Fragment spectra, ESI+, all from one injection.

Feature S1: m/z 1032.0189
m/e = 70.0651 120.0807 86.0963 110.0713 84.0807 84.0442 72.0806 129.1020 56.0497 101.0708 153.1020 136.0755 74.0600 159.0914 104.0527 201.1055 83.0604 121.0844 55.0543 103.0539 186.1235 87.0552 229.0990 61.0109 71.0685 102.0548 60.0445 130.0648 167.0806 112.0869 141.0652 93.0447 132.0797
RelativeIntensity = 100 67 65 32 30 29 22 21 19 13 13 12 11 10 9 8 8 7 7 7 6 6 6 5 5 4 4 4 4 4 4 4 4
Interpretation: Small ions: 159.0914 C10H11N2+, 153.1020 C8H13N2O+, 136.0755 C8H10NO+, 129.1020 C6H13N2O+, 120.0807 C8H10N+, 110.0713 C5H8N3+, 103.0539 C8H7+, 101.0708 C4H9N2O+, 87.0552 C3H7N2O+, 86.0963 C5H12N+, 84.0807 C5H10N+, 84.0442 C4H6NO+, 83.0604 C4H7N2+, 74.0600 C3H8NO+, 72.0806 C4H10N+, 70.0651 C4H8N+, 56.0497 C3H6N+, 55.0543 C4H7+. RT = 5.1 min

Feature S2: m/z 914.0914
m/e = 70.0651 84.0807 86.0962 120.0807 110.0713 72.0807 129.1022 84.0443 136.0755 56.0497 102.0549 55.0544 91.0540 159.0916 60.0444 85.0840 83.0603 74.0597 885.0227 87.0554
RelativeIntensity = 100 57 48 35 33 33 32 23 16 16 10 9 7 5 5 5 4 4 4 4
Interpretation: Small ions: 159.0916 C10H11N2+, 136.0755 C8H10NO+, 129.1022 C6H13N2O+, 120.0807 C8H10N+, 110.0713 C5H8N3+, 102.0549 C4H8NO2+, 91.0540 C7H7+, 86.0962 C5H12N+, 84.0807 C5H10N+, 84.0443 C4H6NO+, 72.0807 C4H10N+, 70.0651 C4H8N+, 60.0444 C2H6NO+, 56.0497 C3H6N+, 55.0544 C4H7+. RT = 5.1 min

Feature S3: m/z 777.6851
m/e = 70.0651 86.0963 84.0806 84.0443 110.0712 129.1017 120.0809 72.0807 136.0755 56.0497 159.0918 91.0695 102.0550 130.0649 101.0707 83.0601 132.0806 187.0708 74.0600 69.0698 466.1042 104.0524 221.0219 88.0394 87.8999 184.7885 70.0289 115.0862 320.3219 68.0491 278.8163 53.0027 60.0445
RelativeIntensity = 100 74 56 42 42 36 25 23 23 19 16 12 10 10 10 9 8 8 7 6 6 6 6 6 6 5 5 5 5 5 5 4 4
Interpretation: Small ions: 159.0918 C10H11N2+, 136.0755 C8H10NO+, 132.0806 C9H10N+, 130.0649 C9H8N+, 129.1017 C6H13N2O+, 120.0809 C8H10N+, 115.0862 C5H11N2O+, 110.0712 C5H8N3+, 102.0550 C4H8NO2+, 101.0707 C4H9N2O+, 88.0394 C3H6NO2+, 86.0963 C5H12N+, 84.0806 C5H10N+, 84.0443 C4H6NO+, 83.0601 C4H7N2+, 74.0600 C3H8NO+, 72.0807 C4H10N+, 70.0651 C4H8N+, 70.0289 C3H4NO+, 69.0698 C5H9+, 68.0491 C4H6N+, 56.0497 C3H6N+. RT = 5.1 min

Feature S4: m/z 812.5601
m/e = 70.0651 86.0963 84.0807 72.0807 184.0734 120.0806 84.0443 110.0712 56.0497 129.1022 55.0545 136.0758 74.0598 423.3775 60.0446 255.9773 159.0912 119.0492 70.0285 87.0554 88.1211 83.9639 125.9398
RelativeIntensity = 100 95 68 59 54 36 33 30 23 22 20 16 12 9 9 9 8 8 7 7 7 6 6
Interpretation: Small ions: 159.0912 C10H11N2+, 136.0758 C8H10NO+, 129.1022 C6H13N2O+, 120.0806 C8H10N+, 110.0712 C5H8N3+, 87.0554 C3H7N2O+, 86.0963 C5H12N+, 84.0807 C5H10N+, 84.0443 C4H6NO+, 74.0598 C3H8NO+, 72.0807 C4H10N+, 70.0651 C4H8N+, 70.0285 C3H4NO+, 60.0446 C2H6NO+, 56.0497 C3H6N+, 55.0545 C4H7+. RT = 5.1 min

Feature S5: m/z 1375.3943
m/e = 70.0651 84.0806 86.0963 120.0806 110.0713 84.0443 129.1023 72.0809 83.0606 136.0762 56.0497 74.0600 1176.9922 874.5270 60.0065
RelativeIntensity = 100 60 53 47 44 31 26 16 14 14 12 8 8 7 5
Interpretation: Small ions: 129.1023 C6H13N2O+, 120.0806 C8H10N+, 110.0713 C5H8N3+, 86.0963 C5H12N+, 84.0806 C5H10N+, 84.0443 C4H6NO+, 83.0606 C4H7N2+, 74.0600 C3H8NO+, 72.0809 C4H10N+, 70.0651 C4H8N+, 56.0497 C3H6N+. RT = 5.1 min

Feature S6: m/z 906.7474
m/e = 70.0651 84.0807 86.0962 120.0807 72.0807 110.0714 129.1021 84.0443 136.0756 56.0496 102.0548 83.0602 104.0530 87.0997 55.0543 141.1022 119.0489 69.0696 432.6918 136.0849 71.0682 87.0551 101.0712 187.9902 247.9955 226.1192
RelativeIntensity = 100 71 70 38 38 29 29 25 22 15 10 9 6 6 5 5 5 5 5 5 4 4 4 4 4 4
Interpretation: Small ions: 141.1022 C7H13N2O+, 136.0756 C8H10NO+, 129.1021 C6H13N2O+, 120.0807 C8H10N+, 110.0714 C5H8N3+, 102.0548 C4H8NO2+, 86.0962 C5H12N+, 84.0807 C5H10N+, 84.0443 C4H6NO+, 83.0602 C4H7N2+, 72.0807 C4H10N+, 70.0651 C4H8N+, 56.0496 C3H6N+, 55.0543 C4H7+. RT = 5.1 min

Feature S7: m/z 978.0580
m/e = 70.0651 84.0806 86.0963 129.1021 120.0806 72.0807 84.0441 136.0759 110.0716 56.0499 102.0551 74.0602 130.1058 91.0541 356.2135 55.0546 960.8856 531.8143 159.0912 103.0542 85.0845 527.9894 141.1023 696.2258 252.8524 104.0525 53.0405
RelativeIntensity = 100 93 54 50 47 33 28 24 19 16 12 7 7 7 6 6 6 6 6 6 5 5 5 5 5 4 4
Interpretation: Small ions: 159.0912 C10H11N2+, 141.1023 C7H13N2O+, 136.0759 C8H10NO+, 129.1021 C6H13N2O+, 120.0806 C8H10N+, 110.0716 C5H8N3+, 103.0542 C8H7+, 102.0551 C4H8NO2+, 91.0541 C7H7+, 86.0963 C5H12N+, 84.0806 C5H10N+, 84.0441 C4H6NO+, 74.0602 C3H8NO+, 72.0807 C4H10N+, 70.0651 C4H8N+, 56.0499 C3H6N+, 55.0546 C4H7+. RT = 5.1 min

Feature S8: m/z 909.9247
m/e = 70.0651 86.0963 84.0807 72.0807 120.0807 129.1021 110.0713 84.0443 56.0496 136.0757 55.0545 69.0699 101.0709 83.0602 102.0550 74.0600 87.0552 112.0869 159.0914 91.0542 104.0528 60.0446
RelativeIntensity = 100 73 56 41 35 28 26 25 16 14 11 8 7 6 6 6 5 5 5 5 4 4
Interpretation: Small ions: 159.0914 C10H11N2+, 136.0757 C8H10NO+, 129.1021 C6H13N2O+, 120.0807 C8H10N+, 112.0869 C5H10N3+, 110.0713 C5H8N3+, 102.0550 C4H8NO2+, 101.0709 C4H9N2O+, 91.0542 C7H7+, 87.0552 C3H7N2O+, 86.0963 C5H12N+, 84.0807 C5H10N+, 84.0443 C4H6NO+, 83.0602 C4H7N2+, 74.0600 C3H8NO+, 72.0807 C4H10N+, 70.0651 C4H8N+, 69.0699 C5H9+, 56.0496 C3H6N+, 55.0545 C4H7+. RT = 5.1 min

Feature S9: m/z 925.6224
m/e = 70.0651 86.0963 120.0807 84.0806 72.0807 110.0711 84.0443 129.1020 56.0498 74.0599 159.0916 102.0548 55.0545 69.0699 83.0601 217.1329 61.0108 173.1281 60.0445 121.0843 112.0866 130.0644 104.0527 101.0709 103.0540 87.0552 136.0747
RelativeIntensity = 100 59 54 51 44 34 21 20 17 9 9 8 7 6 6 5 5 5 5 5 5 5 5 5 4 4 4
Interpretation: Small ions: 173.1281 C8H17N2O2+, 159.0916 C10H11N2+, 129.1020 C6H13N2O+, 120.0807 C8H10N+, 110.0711 C5H8N3+, 102.0548 C4H8NO2+, 86.0963 C5H12N+, 84.0806 C5H10N+, 84.0443 C4H6NO+, 83.0601 C4H7N2+, 74.0599 C3H8NO+, 72.0807 C4H10N+, 70.0651 C4H8N+, 69.0699 C5H9+, 60.0445 C2H6NO+, 56.0498 C3H6N+, 55.0545 C4H7+. RT = 5.1 min

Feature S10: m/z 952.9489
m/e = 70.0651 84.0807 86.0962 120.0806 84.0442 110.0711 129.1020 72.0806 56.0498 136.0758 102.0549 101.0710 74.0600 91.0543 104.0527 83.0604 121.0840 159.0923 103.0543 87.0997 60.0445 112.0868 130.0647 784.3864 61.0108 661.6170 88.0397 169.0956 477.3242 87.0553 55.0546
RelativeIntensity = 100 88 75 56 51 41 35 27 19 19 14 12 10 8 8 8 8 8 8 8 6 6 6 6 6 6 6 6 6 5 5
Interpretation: Small ions: 136.0758 C8H10NO+, 130.0647 C9H8N+, 129.1020 C6H13N2O+, 120.0806 C8H10N+, 112.0868 C5H10N3+, 110.0711 C5H8N3+, 103.0543 C8H7+, 102.0549 C4H8NO2+, 101.0710 C4H9N2O+, 91.0543 C7H7+, 88.0397 C3H6NO2+, 87.0553 C3H7N2O+, 86.0962 C5H12N+, 84.0807 C5H10N+, 84.0442 C4H6NO+, 83.0604 C4H7N2+, 74.0600 C3H8NO+, 72.0806 C4H10N+, 70.0651 C4H8N+, 60.0445 C2H6NO+, 56.0498 C3H6N+. RT = 5.1 min

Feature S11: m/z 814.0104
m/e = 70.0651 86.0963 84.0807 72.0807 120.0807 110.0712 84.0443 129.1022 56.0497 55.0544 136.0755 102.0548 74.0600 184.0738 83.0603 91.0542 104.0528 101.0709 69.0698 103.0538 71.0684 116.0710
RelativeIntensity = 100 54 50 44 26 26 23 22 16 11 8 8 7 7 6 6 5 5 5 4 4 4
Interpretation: Small ions: 136.0755 C8H10NO+, 129.1022 C6H13N2O+, 120.0807 C8H10N+, 110.0712 C5H8N3+, 102.0548 C4H8NO2+, 101.0709 C4H9N2O+, 91.0542 C7H7+, 86.0963 C5H12N+, 84.0807 C5H10N+, 84.0443 C4H6NO+, 83.0603 C4H7N2+, 74.0600 C3H8NO+, 72.0807 C4H10N+, 70.0651 C4H8N+, 69.0698 C5H9+, 56.0497 C3H6N+, 55.0544 C4H7+. RT = 5.1 min

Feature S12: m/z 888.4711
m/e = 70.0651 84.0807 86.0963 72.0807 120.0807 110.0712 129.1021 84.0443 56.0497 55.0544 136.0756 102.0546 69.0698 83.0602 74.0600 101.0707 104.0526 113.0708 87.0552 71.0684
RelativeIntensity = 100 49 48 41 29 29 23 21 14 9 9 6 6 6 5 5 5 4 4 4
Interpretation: Small ions: 136.0756 C8H10NO+, 129.1021 C6H13N2O+, 120.0807 C8H10N+, 110.0712 C5H8N3+, 102.0546 C4H8NO2+, 101.0707 C4H9N2O+, 86.0963 C5H12N+, 84.0807 C5H10N+, 84.0443 C4H6NO+, 83.0602 C4H7N2+, 74.0600 C3H8NO+, 72.0807 C4H10N+, 70.0651 C4H8N+, 69.0698 C5H9+, 56.0497 C3H6N+, 55.0544 C4H7+. RT = 5.1 min

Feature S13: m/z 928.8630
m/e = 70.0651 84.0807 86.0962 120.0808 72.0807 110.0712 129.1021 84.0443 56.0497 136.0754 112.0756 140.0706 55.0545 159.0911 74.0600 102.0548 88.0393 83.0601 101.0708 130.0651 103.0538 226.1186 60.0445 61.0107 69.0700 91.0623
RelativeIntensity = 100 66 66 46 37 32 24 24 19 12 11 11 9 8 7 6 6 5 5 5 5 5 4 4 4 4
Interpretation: Small ions: 159.0911 C10H11N2+, 140.0706 C7H10NO2+, 136.0754 C8H10NO+, 129.1021 C6H13N2O+, 120.0808 C8H10N+, 112.0756 C6H10NO+, 110.0712 C5H8N3+, 102.0548 C4H8NO2+, 101.0708 C4H9N2O+, 88.0393 C3H6NO2+, 86.0962 C5H12N+, 84.0807 C5H10N+, 84.0443 C4H6NO+, 83.0601 C4H7N2+, 74.0600 C3H8NO+, 72.0807 C4H10N+, 70.0651 C4H8N+, 56.0497 C3H6N+, 55.0545 C4H7+. RT = 5.1 min

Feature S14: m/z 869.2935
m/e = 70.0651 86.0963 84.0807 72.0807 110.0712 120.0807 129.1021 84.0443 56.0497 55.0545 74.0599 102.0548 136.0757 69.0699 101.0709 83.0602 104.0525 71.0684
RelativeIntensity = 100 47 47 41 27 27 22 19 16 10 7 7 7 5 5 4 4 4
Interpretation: Small ions: 136.0757 C8H10NO+, 129.1021 C6H13N2O+, 120.0807 C8H10N+, 110.0712 C5H8N3+, 102.0548 C4H8NO2+, 86.0963 C5H12N+, 84.0807 C5H10N+, 84.0443 C4H6NO+, 74.0599 C3H8NO+, 72.0807 C4H10N+, 70.0651 C4H8N+, 69.0699 C5H9+, 56.0497 C3H6N+, 55.0545 C4H7+. RT = 5.1 min

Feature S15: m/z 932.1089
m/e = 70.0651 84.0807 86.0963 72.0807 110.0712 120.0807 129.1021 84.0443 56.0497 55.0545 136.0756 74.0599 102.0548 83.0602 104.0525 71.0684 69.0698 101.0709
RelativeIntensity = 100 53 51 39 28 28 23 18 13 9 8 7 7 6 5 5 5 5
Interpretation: Small ions: 136.0756 C8H10NO+, 129.1021 C6H13N2O+, 120.0807 C8H10N+, 110.0712 C5H8N3+, 102.0548 C4H8NO2+, 86.0963 C5H12N+, 84.0807 C5H10N+, 84.0443 C4H6NO+, 83.0602 C4H7N2+, 74.0599 C3H8NO+, 72.0807 C4H10N+, 70.0651 C4H8N+, 56.0497 C3H6N+, 55.0545 C4H7+. RT = 5.1 min

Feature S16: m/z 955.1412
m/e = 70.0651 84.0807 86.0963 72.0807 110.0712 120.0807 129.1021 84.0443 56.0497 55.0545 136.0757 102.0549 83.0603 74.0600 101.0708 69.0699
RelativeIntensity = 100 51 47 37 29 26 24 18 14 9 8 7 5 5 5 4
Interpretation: Small ions: 136.0757 C8H10NO+, 129.1021 C6H13N2O+, 120.0807 C8H10N+, 110.0712 C5H8N3+, 102.0549 C4H8NO2+, 86.0963 C5H12N+, 84.0807 C5H10N+, 84.0443 C4H6NO+, 83.0603 C4H7N2+, 74.0600 C3H8NO+, 72.0807 C4H10N+, 70.0651 C4H8N+, 56.0497 C3H6N+, 55.0545 C4H7+. RT = 5.1 min

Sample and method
Organism or sample type: Mus musculus
Instrument: Q Exactive
Extract: 70% methanol
Material: kidney
Genotype: wild type
Title: BAAT knockout mouse metabolome
Tags: Mouse, bile acid, BAAT
